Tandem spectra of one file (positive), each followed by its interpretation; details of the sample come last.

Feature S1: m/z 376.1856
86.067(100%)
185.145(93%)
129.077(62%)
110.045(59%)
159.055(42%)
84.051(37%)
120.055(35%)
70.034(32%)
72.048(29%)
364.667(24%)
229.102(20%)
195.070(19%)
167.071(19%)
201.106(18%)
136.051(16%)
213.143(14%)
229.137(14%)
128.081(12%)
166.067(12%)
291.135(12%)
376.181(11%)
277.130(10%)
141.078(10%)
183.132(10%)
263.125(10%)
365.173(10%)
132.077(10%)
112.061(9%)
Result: By mass alone: 167.071 C9H11O3+, 128.081 C5H10N3O+, 120.055 C6H6N3+. Formula: undetermined. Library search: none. Retention time: 179 s.

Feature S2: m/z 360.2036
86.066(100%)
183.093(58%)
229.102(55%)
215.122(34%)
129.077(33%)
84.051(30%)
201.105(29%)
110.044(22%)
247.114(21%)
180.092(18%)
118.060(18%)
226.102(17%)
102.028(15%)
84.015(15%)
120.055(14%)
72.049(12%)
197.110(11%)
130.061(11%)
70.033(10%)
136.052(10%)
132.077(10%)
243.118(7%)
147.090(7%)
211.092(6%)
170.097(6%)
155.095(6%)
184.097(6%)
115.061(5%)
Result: By mass alone: 170.097 C12H12N+, 120.055 C6H6N3+. Formula: undetermined. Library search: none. Retention time: 151 s.

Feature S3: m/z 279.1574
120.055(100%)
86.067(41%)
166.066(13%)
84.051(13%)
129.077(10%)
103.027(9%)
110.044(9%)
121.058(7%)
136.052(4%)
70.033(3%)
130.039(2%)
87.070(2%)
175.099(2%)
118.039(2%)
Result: By mass alone: 120.055 C6H6N3+. Formula: undetermined. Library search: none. Retention time: 167 s.

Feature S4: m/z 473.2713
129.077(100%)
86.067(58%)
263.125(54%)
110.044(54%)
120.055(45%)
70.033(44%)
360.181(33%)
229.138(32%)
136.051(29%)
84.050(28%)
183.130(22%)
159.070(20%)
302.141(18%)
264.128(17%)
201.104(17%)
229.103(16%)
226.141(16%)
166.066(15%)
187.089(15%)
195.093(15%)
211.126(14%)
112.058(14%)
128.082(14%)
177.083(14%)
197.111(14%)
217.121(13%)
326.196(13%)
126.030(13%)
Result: By mass alone: 166.066 C12H8N+, 120.055 C6H6N3+. Formula: undetermined. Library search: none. Retention time: 187 s.

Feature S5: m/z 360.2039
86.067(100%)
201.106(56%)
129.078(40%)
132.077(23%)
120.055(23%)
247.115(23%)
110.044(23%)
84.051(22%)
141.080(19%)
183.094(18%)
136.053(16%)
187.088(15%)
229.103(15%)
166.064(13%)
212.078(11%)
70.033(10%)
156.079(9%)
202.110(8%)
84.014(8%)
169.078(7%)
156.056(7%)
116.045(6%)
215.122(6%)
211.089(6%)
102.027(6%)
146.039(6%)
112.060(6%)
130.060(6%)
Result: By mass alone: 120.055 C6H6N3+. Formula: undetermined. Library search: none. Retention time: 167 s.

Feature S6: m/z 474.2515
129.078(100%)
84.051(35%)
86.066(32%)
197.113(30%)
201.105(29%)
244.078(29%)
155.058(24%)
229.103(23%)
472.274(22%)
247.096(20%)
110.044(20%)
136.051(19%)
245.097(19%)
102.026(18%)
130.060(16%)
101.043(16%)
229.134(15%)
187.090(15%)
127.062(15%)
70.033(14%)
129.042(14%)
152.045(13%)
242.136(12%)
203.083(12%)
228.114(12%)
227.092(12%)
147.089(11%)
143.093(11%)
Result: By mass alone: 143.093 C5H11N4O+. Formula: undetermined. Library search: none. Retention time: 127 s.

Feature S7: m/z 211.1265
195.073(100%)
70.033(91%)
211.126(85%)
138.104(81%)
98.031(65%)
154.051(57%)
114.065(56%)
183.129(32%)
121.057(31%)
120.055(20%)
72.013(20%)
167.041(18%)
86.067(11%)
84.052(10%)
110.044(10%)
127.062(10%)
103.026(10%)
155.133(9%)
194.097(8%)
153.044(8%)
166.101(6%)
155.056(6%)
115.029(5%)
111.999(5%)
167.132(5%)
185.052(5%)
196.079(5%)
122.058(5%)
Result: By mass alone: 114.065 C4H8N3O+. Formula: undetermined. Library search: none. Retention time: 165 s.

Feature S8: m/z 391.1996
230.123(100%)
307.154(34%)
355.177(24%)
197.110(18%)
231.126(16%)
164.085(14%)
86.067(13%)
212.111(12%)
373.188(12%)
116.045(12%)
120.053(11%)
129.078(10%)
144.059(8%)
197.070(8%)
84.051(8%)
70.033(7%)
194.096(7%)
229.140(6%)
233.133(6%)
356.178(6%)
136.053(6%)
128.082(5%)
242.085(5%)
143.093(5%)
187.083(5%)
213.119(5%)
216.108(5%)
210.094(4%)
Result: Losses from the precursor: H2O to 373.188, 2 H2O to 355.177. Formula: undetermined. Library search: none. Retention time: 107 s.

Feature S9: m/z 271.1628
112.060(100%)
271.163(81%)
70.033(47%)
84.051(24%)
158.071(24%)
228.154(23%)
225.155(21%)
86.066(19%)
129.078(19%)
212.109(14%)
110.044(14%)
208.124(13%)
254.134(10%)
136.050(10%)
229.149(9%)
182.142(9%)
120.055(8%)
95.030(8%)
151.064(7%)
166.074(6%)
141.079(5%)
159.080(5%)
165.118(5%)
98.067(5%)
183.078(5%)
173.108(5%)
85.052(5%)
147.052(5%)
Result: By mass alone: 120.055 C6H6N3+. Formula: undetermined. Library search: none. Retention time: 123 s.

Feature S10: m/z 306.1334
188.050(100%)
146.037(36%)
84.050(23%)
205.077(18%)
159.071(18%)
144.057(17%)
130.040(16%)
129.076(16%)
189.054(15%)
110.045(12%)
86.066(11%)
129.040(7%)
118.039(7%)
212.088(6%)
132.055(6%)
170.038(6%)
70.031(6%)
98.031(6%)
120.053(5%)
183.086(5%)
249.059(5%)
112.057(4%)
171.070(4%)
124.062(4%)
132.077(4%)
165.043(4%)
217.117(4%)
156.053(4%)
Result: By mass alone: 132.055 C7H6N3+, 130.040 C7H4N3+. Formula: undetermined. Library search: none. Retention time: 117 s.

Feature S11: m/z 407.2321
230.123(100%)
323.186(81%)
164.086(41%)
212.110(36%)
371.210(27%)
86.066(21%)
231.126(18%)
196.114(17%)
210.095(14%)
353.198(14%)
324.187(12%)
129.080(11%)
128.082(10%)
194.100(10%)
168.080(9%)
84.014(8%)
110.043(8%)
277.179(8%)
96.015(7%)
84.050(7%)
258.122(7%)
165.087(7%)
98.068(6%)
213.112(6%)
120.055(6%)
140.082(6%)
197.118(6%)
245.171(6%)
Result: Losses from the precursor: 2 H2O to 371.210. By mass alone: 128.082 C5H10N3O+, 120.055 C6H6N3+. Formula: undetermined. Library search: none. Retention time: 129 s.

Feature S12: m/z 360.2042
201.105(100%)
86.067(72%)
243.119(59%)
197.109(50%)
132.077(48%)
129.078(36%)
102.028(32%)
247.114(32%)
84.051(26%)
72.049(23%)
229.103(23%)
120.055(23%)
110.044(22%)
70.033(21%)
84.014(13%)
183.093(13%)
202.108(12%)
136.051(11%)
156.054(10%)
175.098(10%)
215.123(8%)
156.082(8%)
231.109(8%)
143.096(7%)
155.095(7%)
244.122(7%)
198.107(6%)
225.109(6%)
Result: By mass alone: 120.055 C6H6N3+. Formula: undetermined. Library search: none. Retention time: 154 s.

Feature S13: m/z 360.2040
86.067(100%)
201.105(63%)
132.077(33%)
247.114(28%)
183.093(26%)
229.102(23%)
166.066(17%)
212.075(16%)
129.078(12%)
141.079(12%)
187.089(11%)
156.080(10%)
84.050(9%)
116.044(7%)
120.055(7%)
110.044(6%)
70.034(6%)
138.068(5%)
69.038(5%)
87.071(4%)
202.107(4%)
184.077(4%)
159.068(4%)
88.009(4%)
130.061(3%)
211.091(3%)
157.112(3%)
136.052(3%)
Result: By mass alone: 156.080 C11H10N+, 120.055 C6H6N3+. Formula: undetermined. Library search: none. Retention time: 165 s.

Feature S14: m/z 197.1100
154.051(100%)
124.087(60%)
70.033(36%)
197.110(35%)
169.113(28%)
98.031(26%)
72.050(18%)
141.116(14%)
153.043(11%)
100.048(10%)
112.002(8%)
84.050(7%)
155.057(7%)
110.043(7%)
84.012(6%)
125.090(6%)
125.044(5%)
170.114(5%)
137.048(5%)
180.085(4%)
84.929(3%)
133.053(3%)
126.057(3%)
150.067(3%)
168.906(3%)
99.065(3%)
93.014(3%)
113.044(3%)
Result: Formula: undetermined. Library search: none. Retention time: 111 s.

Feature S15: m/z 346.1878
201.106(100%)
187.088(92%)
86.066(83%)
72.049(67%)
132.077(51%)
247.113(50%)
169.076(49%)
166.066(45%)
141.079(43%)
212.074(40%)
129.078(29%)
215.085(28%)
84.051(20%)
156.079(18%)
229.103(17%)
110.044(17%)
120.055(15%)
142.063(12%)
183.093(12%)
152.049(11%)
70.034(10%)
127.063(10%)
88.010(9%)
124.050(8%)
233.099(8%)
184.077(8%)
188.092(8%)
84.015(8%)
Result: By mass alone: 124.050 C5H6N3O+, 120.055 C6H6N3+. Formula: undetermined. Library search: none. Retention time: 149 s.

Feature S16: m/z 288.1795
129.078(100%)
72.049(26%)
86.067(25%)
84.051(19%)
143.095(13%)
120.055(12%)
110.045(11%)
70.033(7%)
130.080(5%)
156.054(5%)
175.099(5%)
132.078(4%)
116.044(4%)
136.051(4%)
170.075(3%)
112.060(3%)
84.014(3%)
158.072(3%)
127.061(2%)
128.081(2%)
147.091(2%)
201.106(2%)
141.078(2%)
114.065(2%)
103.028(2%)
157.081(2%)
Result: Likely magnesium adduct ion: MgC13H28O5+. Retention time: 144 s.

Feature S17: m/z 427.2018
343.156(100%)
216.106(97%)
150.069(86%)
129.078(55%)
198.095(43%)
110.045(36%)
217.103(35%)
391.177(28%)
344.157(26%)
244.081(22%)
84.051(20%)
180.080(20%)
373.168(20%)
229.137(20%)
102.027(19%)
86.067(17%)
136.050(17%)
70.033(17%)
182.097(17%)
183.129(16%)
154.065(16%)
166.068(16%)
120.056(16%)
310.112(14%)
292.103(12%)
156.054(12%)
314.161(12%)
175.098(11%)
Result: Losses from the precursor: 3 H2O to 373.168. Formula: undetermined. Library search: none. Retention time: 133 s.

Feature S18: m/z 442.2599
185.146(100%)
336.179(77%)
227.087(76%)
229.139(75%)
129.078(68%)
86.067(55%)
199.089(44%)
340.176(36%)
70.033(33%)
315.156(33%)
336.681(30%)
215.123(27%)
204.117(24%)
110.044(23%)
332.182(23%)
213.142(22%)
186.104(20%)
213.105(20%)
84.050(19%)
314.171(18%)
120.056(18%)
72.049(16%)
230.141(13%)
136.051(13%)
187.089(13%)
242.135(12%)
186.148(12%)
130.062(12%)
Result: By mass alone: 120.056 C6H6N3+. Formula: undetermined. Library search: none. Retention time: 162 s.

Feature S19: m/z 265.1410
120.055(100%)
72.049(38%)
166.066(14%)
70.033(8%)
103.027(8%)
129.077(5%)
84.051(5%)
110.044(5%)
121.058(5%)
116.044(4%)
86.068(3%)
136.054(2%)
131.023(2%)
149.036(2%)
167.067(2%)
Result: By mass alone: 120.055 C6H6N3+. Formula: undetermined. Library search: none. Retention time: 132 s.

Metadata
Mass spectrometer: impact HD
Preparation in this study: Culture on ISP2 agar 4 days, extracted with 50% MeOH/water, freeze-dried and resuspended; UltiMate 3000 UPLC, Kinetex 1.7 um C18 column, Bruker Maxis Impact Q-TOF, ESI positive.
This injection: extract: 50% methanol in water; run type: medium control; medium: ISP2 agar; method: C18 reversed phase, positive ESI, Q-TOF (impact HD)
Project: Amycolatopsis sp AA4 - small dataset
